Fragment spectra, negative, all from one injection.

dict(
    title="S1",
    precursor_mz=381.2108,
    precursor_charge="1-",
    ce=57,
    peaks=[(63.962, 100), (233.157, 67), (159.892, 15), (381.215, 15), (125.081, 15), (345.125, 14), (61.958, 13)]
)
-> Candidate ion formulas, none certain: C21H33O4S-, score 0.12. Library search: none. It comes off at 23 s.

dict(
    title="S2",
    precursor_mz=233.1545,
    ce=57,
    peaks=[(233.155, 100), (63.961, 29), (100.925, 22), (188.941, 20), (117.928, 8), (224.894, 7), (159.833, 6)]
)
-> Reads as inorganic or metal-containing ion. (p = 0.80) The spectrum may be mixed. It comes off at 23 s.

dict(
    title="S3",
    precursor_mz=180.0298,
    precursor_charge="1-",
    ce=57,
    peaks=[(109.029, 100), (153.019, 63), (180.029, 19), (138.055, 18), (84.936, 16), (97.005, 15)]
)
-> Ion C8H6NO4-, likely [M-H]- of C8H7NO4; structure open. (p = 0.84). It comes off at 23 s.
Peak assignments: 109.029 = C6H5O2-; 153.019 = C7H5O4-; 180.029 = C8H6NO4- (precursor)

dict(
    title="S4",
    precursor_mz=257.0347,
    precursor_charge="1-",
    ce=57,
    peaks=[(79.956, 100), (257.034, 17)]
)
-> Reads as inorganic or metal-containing ion. (p = 0.65). It comes off at 21 s.

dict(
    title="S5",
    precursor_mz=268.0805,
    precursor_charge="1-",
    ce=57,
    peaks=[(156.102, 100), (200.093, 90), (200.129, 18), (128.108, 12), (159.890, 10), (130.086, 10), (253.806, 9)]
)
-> Best ion formula, uncertain: C10H15NNaO6-. Another ion of the same compound would help confirm this. (p = 0.72). It comes off at 30 s.
Peak assignments: 128.108 = C7H14NO-; 130.086 = C6H12NO2-; 156.102 = C8H14NO2-; 200.093 = C9H14NO4-

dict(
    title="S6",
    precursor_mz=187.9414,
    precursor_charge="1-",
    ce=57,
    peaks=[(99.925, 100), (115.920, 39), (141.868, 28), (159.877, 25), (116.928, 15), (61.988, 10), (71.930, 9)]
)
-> Reads as inorganic or metal-containing ion. (p = 0.80). It comes off at 22 s.

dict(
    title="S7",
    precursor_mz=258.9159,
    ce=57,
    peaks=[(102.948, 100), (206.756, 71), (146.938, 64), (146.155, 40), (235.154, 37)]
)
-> Reads as inorganic or metal-containing ion. (p = 0.65). It comes off at 23 s.

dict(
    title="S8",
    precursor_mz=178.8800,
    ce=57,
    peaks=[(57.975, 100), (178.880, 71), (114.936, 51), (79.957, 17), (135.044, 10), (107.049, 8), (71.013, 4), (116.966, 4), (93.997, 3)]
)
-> Reads as inorganic or metal-containing ion. (p = 0.80). It comes off at 26 s.

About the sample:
MS platform: Thermo Q Exactive HF hybrid Orbitrap
Run details: treatment: Mepivacainehydrochloride; medium: Brain Heart Infusion; dose: 20 µM; run type: medium control; material: bacterial growth medium; sample source: bacterial growth media
Study: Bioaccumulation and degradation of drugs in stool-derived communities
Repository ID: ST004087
